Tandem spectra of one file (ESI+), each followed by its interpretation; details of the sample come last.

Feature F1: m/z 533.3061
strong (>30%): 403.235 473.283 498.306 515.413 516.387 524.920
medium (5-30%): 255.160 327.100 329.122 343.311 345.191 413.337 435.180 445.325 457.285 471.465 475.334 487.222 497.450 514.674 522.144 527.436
Best ion formula, uncertain: C30H45O8+. A better scan would help confirm this. Some main peaks are unassigned, so the spectrum may be mixed. It comes off at 1.4 min.

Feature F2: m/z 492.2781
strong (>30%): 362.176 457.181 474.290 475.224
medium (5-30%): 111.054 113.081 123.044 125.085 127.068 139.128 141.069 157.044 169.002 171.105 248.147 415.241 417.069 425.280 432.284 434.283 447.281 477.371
The ion is C23H42NO10+. A better scan would help confirm this. It comes off at 1.8 min.

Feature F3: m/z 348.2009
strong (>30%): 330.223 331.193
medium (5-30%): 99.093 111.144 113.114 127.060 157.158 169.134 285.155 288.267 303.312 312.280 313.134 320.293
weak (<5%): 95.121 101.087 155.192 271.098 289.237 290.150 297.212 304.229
Best ion formula, uncertain: C16H30NO7+. A better scan would help confirm this. Some main peaks are unassigned, so the spectrum may be mixed. It comes off at 1.8 min.

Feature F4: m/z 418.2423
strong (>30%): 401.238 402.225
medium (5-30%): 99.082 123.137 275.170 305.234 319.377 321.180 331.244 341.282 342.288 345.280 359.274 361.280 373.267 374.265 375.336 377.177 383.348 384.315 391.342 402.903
Best ion formula, uncertain: C20H36NO8+. A better scan would help confirm this. It comes off at 1.9 min.

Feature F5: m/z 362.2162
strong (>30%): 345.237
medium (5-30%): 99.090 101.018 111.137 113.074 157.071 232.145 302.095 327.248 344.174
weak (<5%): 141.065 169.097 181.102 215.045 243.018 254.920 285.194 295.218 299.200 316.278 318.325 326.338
The ion is C17H32NO7+. A better scan would help confirm this. Some main peaks are unassigned, so the spectrum may be mixed. It comes off at 1.9 min.

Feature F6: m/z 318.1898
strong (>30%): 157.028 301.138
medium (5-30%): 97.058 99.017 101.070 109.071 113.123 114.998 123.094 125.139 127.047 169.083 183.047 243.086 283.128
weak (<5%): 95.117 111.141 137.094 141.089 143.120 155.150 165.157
The ion is C15H28NO6+. A better scan would help confirm this. Some main peaks are unassigned, so the spectrum may be mixed. It comes off at 1.9 min.

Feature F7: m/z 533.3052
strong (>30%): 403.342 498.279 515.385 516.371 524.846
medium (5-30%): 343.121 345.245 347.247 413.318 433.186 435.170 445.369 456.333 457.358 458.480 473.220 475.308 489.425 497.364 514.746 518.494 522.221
Best ion formula, uncertain: C28H46NaO8+. A better scan would help confirm this. Some main peaks are unassigned, so the spectrum may be mixed. It comes off at 2.2 min.

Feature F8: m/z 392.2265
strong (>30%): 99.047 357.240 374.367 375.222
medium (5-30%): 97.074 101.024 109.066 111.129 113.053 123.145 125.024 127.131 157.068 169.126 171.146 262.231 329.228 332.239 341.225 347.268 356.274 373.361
Best ion formula, uncertain: C18H34NO8+. A better scan would help confirm this. It comes off at 2.2 min.

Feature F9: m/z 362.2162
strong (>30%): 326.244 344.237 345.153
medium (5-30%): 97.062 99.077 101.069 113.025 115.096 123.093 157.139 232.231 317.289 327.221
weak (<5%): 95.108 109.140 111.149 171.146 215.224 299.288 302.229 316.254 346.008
The ion is C17H32NO7+. A better scan would help confirm this. Some main peaks are unassigned, so the spectrum may be mixed. It comes off at 2.3 min.

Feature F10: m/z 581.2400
strong (>30%): 253.097 [C15H13N2O2+] 295.107 [C17H15N2O3+] 537.248 [C32H33N4O4+ loss of CO2] 581.238 [precursor]
medium (5-30%): 297.123 [C17H17N2O3+] 402.180 [C24H24N3O3+ loss of C9H9NO3] 463.212 508.210 [C32H30NO5+ loss of CH3N3O] 522.225 563.227 [C33H31N4O5+ loss of H2O]
weak (<5%): 123.041 251.117 [C16H15N2O+] 283.107 299.138 446.169 [C25H24N3O5+ loss of C8H9NO] 464.220 [C31H30NO3+ loss of C2H3N3O3] 507.200 519.238 [C32H31N4O3+ loss of CH2O3] 521.217 [C31H29N4O4+ loss of C2H4O2] 527.228 [C30H31N4O5+ loss of C3H2O] 535.233 [C32H31N4O4+ loss of CH2O2] 566.216
Ion C33H33N4O6+, likely [M+H]+ of C33H32N4O6; structure open. Class: Tetrapyrroles and derivatives. Estimated probability 0.75. It comes off at 2.4 min.

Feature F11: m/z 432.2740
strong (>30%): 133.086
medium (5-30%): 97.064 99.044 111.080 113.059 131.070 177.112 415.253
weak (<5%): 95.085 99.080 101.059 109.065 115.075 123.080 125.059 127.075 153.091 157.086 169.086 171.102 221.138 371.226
Candidate ion formulas, none certain: C25H38NO5+ 0.54. Assuming C25H38NO5+: peaks explained: 131.070 C6H11O3+, 127.075 C7H11O2+, 123.080 C8H11O+, 115.075 C6H11O2+, 113.059 C6H9O2+, 111.080 C7H11O+, 101.059 C5H9O2+, 99.044 C5H7O2+, 97.064 C6H9O+. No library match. It comes off at 2.5 min.

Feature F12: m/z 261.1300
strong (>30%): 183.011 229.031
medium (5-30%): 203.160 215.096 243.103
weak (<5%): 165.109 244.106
Best ion formula, uncertain: C10H22NaO6+. Another ion of the same compound would help confirm this. It comes off at 2.5 min.

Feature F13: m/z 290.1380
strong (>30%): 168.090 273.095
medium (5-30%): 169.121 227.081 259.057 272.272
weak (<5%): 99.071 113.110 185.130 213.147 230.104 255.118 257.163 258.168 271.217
Best ion formula, uncertain: C16H20NO4+. A better scan would help confirm this. It comes off at 2.6 min.

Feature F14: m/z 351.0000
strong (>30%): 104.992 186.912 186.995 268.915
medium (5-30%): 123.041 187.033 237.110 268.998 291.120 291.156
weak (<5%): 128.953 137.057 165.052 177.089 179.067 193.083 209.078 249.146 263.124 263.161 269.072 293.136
Reads as salt cluster ion (C8H12O8Na5+). A better scan would help confirm this. Estimated probability 0.95. It comes off at 2.6 min.

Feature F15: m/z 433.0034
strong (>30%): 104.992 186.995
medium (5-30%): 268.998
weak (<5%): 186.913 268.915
Reads as salt cluster ion (C10H15O10Na6+). Estimated probability 0.87. It comes off at 2.6 min.

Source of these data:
Instrument: LTQ Velos ETD
Sample: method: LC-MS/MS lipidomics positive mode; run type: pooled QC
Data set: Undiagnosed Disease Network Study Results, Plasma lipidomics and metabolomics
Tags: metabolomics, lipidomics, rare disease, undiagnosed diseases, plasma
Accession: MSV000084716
